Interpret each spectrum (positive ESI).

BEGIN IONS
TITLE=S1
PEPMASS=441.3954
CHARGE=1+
57.0709 19 C4H9+
59.0614 100
71.0865 28 C5H11+
85.1020 15 C6H13+
88.1129 13
91.9303 14
101.0604 25 C5H9O2+
102.1282 4
111.0448 22 C6H7O2+
129.0553 28 C6H9O3+
147.0660 19 C6H11O4+
END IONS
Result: Ion C27H53O4+, likely [M+H]+ of C27H52O4; structure open. Class: Fatty Acyls. Retention 17.5 min.
Chance of each structure for C27H52O4 [M+H]+: CCCCCCCCCCCCCOC(=O)CCCCC(=O)OCCCCCCCC (in silico) (0.14) | not listed (0.86)

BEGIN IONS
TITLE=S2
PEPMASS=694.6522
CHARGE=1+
57.0708 6 C4H9+
59.0613 49
69.0707 12 C5H9+
71.0864 15 C5H11+
81.0707 16 C6H9+
83.0863 6 C6H11+
85.1018 5 C6H13+
91.9306 27
95.0862 20 C7H11+
105.0705 6 C8H9+
107.0862 6 C8H11+
109.1018 22 C8H13+
111.1175 7 C8H15+
119.0863 4 C9H11+
121.1018 11 C9H13+
133.1019 5 C10H13+
135.1171 14 C10H15+
147.1172 27 C11H15+
149.1331 7 C11H17+
161.1328 23 C12H17+
175.1488 14 C13H19+
215.1806 4 C16H23+
397.3836 100 C29H49+
398.3889 23
END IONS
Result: Ion C47H84NO2+, likely [M+NH4]+ of C47H80O2; structure open. Class: Steroids and steroid derivatives. Retention 17.3 min.
Chance of each structure for C47H80O2 [M+NH4]+: CCCCCCCCC=CCC=CCCCCC(=O)OC1CCC2(C)C(=CCC3C2CCC2(C)C(C(C)CCC(CC)C(C)C)CCC32)C1 (in silico) (0.12) | CCCCCCCCCC=CC=CCCCCCC(=O)OC1CCC2(C)C(=CCC3C2CCC2(C)C(C(C)CCC(C)C(C)C)CCC32)C1 (0.05) | not listed (0.83)

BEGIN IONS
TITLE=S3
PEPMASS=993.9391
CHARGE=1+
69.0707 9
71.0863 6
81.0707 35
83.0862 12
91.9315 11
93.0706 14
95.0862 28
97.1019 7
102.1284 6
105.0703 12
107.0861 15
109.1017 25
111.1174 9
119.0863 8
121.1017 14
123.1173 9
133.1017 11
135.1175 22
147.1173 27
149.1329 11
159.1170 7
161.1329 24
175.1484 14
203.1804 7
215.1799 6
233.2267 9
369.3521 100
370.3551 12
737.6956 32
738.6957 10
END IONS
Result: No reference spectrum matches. No formula scored well. By mass alone: 161.1329 C12H17+, 149.1329 C11H17+, 147.1173 C11H15+, 135.1175 C10H15+, 133.1017 C10H13+, 123.1173 C9H15+, 121.1017 C9H13+, 119.0863 C9H11+, 111.1174 C8H15+, 109.1017 C8H13+, 107.0861 C8H11+, 105.0703 C8H9+, 102.1284 C6H16N+, 97.1019 C7H13+, 95.0862 C7H11+, 93.0706 C7H9+, 83.0862 C6H11+, 81.0707 C6H9+, 71.0863 C5H11+, 69.0707 C5H9+. Retention 17.4 min.

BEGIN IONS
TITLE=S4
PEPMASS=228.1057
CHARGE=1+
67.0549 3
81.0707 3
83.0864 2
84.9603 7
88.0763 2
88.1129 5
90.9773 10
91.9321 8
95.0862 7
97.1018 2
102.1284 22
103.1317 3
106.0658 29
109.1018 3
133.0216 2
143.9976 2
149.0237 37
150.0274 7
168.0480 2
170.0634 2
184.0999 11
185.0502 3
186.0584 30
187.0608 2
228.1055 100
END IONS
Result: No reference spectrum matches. No formula scored well. By mass alone: 109.1018 C8H13+, 106.0658 C7H8N+, 102.1284 C6H16N+, 95.0862 C7H11+, 88.1129 C5H14N+, 81.0707 C6H9+, 67.0549 C5H7+. Retention 17.5 min.

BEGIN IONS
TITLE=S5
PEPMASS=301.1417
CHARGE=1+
57.0708 1 C4H9+
59.0612 2 C2H7N2+
62.9828 1
67.0549 1 C5H7+
69.0706 4 C5H9+
71.0865 1 C5H11+
80.9486 4
81.0705 6 C6H9+
82.9453 1
83.0862 2 C6H11+
89.0605 1 C4H9O2+
91.9315 8
93.0579 2 C6H7N+•
93.0705 4 C7H9+
95.0862 8 C7H11+
96.0897 1
97.1020 1 C7H13+
102.0915 1 C5H12NO+
105.0704 3 C8H9+
106.0658 10 C7H8N+
107.0860 4 C8H11+
109.1021 7 C8H13+
119.0859 1 C9H11+
121.1015 3 C9H13+
123.1172 4 C9H15+
133.1021 1 C10H13+
135.1175 1 C10H15+
147.1062 1
147.1168 7 C11H15+
149.1328 5 C11H17+
161.1328 4 C12H17+
175.1482 2
189.1638 5
245.0780 1 C9H13N2O6+ (C4H8 lost)
282.1359 1
301.1423 100 precursor
END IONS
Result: Ion formula probably C13H21N2O6+. The call may need more than this one scan. Retention 17.4 min.

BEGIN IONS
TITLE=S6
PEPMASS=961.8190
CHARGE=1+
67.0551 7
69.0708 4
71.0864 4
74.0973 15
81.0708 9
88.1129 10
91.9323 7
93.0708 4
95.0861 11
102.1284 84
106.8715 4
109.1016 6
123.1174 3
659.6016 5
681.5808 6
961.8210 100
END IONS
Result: Ion formula C61H110NaO6+; adduct and structure open. Retention 17.2 min.

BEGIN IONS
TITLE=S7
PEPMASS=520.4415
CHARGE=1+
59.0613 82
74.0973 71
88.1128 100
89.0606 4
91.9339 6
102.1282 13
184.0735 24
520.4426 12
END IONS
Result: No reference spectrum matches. No formula scored well. By mass alone: 102.1282 C6H16N+, 88.1128 C5H14N+, 74.0973 C4H12N+, 59.0613 C2H7N2+. Retention 17.6 min.

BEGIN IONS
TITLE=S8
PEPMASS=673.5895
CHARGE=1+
59.0612 1
67.0549 1 C5H7+
69.0707 1 C5H9+
71.0862 1 C5H11+
73.0292 2 C3H5O2+
74.9555 1
80.9488 1
81.0707 3 C6H9+
83.0865 1 C6H11+
88.1125 1
89.0606 1
90.9772 1
91.9322 5
95.0863 4 C7H11+
105.0703 1 C8H9+
107.0863 1 C8H11+
109.1021 3 C8H13+
111.1174 1 C8H15+
119.0861 1 C9H11+
121.1015 1 C9H13+
123.1173 1 C9H15+
135.1178 2 C10H15+
147.1172 3 C11H15+
149.1330 1 C11H17+
161.1332 3 C12H17+
175.1490 1 C13H19+
254.9237 1
257.2547 1
305.2454 12 C18H34NaO2+
306.2483 1
369.3517 2
382.0534 1
520.5547 1
593.9917 1
643.6741 1
673.5905 100 precursor
END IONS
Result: Ion C45H78NaO2+, likely [M+Na]+ of C45H78O2; structure open. Class: Steroids and steroid derivatives. Retention 17.3 min.

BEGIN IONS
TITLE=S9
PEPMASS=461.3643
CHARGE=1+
52.0194 5
52.9706 6
57.0709 75 C4H9+
59.0613 89
71.0864 98 C5H11+
80.9487 13
85.1021 100 C6H13+
88.1128 24
99.1174 10 C7H15+
115.9917 6
149.0239 82 C8H5O3+
151.0557 6 C12H7+
315.2213 6
351.3560 5
402.8389 6
END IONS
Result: [M+H]+ of C29H48O4; a weak lead is CC(C)CCCCCCCCOC(=O)c1ccccc1C(=O)OCCCCCCCC(C)C or something close to it. Class: Benzene and substituted derivatives. Retention 17.6 min.
Chance of each structure for C29H48O4 [M+H]+: CC(C)CCCCCCCCOC(=O)c1ccccc1C(=O)OCCCCCCCC(C)C (0.08) | 1-O-decyl 2-O-undecyl benzene-1,2-dicarboxylate, CCCCCCCCCCCOC(=O)c1ccccc1C(=O)OCCCCCCCCCC (0.08) | CC(C)CCCCCCCCCCOC(=O)c1ccccc1C(=O)OCCCCCC(C)C (0.05) | 1-O-decyl 2-O-(9-methyldecyl) benzene-1,2-dicarboxylate, CCCCCCCCCCOC(=O)c1ccccc1C(=O)OCCCCCCCCC(C)C (0.04) | 2-O-(8-methylnonyl) 1-O-undecyl benzene-1,2-dicarboxylate, CCCCCCCCCCCOC(=O)c1ccccc1C(=O)OCCCCCCCC(C)C (0.03) | not listed (0.72)

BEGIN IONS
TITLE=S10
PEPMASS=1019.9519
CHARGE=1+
79.0551 5 C6H7+
81.0707 21 C6H9+
83.0864 7 C6H11+
91.0549 5 C7H7+
93.0706 8 C7H9+
95.0862 23 C7H11+
97.1019 7 C7H13+
105.0705 10 C8H9+
107.0862 11 C8H11+
109.1017 19 C8H13+
111.1175 5 C8H15+
119.0860 11 C9H11+
121.1016 10 C9H13+
123.1173 8 C9H15+
133.1016 10 C10H13+
135.1172 19 C10H15+
147.1171 30 C11H15+
149.1328 11 C11H17+
161.1327 23 C12H17+
175.1484 10 C13H19+
189.1641 5 C14H21+
203.1799 5 C15H23+
215.1803 5 C16H23+
243.2111 7 C18H27+
259.2426 5 C19H31+
369.3523 100 C27H45+
370.3556 18
END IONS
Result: [M+H]+ of C72H122O2; a weak lead is CC(C)CCCC(C)C1CCC2C3CC=C4CC(CCCCCCCCC=CCCCCCCCC(=O)OC5CCC6(C)C(=CCC7C6CCC6(C)C(C(C)CCCC(C)C)CCC76)C5)CCC4(C)C3CCC12C or something close to it. A better scan would help confirm this. Retention 17.3 min.
Chance of each structure for C72H122O2 [M+H]+: CC(C)CCCC(C)C1CCC2C3CC=C4CC(CCCCCCCCC=CCCCCCCCC(=O)OC5CCC6(C)C(=CCC7C6CCC6(C)C(C(C)CCCC(C)C)CCC76)C5)CCC4(C)C3CCC12C (0.60) | not listed (0.40)

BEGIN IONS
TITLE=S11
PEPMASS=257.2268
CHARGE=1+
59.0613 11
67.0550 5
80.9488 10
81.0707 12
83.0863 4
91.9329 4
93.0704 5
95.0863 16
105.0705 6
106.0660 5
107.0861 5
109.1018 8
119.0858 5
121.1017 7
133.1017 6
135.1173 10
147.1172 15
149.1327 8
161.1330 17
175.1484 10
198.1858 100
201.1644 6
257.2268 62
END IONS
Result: Ion formula C19H29+; adduct and structure open. Retention 17.4 min.

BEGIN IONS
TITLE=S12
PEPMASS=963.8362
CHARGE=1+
67.0551 7 C5H7+
69.0709 4 C5H9+
71.0866 2 C5H11+
73.0996 1
74.0973 6
79.0553 2 C6H7+
81.0706 7 C6H9+
83.0864 4 C6H11+
85.1021 2 C6H13+
88.1130 1
91.9278 4
91.9341 6
93.0706 2 C7H9+
95.0864 7 C7H11+
97.1023 2 C7H13+
100.0992 1
102.1284 14
107.0874 3
107.0955 5
109.1022 4 C8H13+
121.1017 2 C9H13+
123.1175 2 C9H15+
135.1170 1 C10H15+
149.1329 1 C11H17+
355.9338 1
601.5231 2
623.5023 4 C39H68NaO4+
625.1467 1
661.6100 2 C41H82NaO4+
963.8362 100 precursor
END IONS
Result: Ion formula probably C61H112NaO6+. Class: Glycerolipids. Retention 17.4 min.

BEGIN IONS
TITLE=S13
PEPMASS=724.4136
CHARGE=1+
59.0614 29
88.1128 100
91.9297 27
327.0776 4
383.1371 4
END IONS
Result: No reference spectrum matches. No formula scored well. By mass alone: 88.1128 C5H14N+, 59.0614 C2H7N2+. Retention 17.6 min.

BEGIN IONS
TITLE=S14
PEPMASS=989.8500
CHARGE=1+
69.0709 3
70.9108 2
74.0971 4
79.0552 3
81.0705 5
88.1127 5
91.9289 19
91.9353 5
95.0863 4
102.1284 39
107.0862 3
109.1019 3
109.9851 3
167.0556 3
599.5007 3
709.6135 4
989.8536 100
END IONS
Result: Ion formula C63H114NaO6+; adduct and structure open. Retention 17.4 min.

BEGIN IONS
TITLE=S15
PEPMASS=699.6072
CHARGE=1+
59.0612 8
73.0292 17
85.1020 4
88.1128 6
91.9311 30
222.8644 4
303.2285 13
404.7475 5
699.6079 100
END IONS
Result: Ion formula C47H80NaO2+; adduct and structure open. A better scan would help confirm this. Retention 17.3 min.

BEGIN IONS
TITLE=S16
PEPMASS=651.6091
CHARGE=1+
67.0551 9 C5H7+
79.0550 8 C6H7+
81.0707 100 C6H9+
83.0862 9 C6H11+
91.9319 8
93.0706 15 C7H9+
95.0863 20 C7H11+
107.0862 12 C8H11+
109.1019 13 C8H13+
121.1011 7 C9H13+
123.1175 7 C9H15+
135.1175 7 C10H15+
147.1170 7 C11H15+
161.1325 4 C12H17+
363.3266 32 C24H43O2+
369.3526 25 C27H45+
370.3551 7
651.6067 12 precursor
END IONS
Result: Tentatively the lipid CE 18:1 (C45H78O2, [M+H]+). Retention 17.3 min.

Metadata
Organism or sample type: Homo sapiens
MS platform: Q-Exactive
Preparation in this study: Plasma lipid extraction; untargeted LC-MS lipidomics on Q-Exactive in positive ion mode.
Method: positive mode LC-MS, Q-Exactive
Material: plasma
Clinical group: early-stage lung cancer
Title: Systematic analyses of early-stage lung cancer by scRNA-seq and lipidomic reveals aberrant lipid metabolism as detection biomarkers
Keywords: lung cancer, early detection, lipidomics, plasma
